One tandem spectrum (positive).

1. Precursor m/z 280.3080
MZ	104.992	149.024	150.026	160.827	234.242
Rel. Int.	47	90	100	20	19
Ion formula C20H39+; adduct and structure open. The selected precursor is its M+1 isotope peak. The spectrum may be mixed. Retention 5.0 min. Collision energy 30.

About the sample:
Instrument: Thermo Orbitrap ID-X Tribrid
Study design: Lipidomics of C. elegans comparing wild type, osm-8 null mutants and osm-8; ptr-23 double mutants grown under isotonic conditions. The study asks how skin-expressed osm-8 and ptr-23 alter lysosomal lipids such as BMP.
Method: positive mode lipidomics, C18
Run type: pooled QC
Run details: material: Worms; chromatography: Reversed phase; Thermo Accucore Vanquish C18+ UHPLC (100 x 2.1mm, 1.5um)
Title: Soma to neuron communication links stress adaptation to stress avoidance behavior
